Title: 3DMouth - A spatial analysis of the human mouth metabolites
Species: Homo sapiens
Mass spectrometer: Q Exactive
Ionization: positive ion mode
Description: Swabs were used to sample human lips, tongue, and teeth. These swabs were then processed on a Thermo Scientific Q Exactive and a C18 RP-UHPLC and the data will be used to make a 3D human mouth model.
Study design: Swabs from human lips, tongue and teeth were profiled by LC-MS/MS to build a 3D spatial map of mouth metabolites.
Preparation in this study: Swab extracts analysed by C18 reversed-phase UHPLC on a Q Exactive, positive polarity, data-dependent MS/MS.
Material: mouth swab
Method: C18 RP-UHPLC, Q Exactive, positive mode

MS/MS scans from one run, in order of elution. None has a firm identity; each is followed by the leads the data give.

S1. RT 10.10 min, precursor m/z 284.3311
strong (>30%): 284.331 [C19H42N+ precursor]
medium (5-30%): 186.221 [C12H28N+ (C7H14 lost)]
weak (<5%): 99.081 187.225 261.899 233.900 102.128 [C6H16N+] 172.206 [C11H26N+] 238.882 243.139 116.973 110.073 251.914 161.084 175.100 202.110 136.089 122.072 228.271 [C15H34N+ (C4H8 lost)] 134.072 112.088 279.909
Annotation: Best ion formula, uncertain: C19H42N+. A better scan would help confirm this. Estimated probability 0.81.

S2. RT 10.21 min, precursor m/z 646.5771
strong (>30%): 200.237 [C13H30N+] 309.278 [C20H37O2+] 441.291
medium (5-30%): 347.177 291.120 147.117 [C11H15+] 201.244 310.283 235.054 95.087 [C7H11+] 81.071 [C6H9+] 189.166 [C14H21+] 442.303 83.087 [C6H11+]
weak (<5%): 109.102 [C8H13+] 270.319 [C18H40N+] 121.103 [C9H13+] 525.744 283.267 89.061 311.298 333.790
Annotation: Best ion formula, uncertain: C41H76NO4+. A better scan would help confirm this. Estimated probability 0.69.

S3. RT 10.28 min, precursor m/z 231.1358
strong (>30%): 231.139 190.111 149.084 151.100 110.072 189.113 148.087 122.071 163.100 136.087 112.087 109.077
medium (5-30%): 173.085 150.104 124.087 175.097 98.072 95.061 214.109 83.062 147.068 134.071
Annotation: Precursor loses NH3 to 214.109. Small ions: 109.077 C6H9N2+, 95.061 C5H7N2+, 83.062 C4H7N2+.
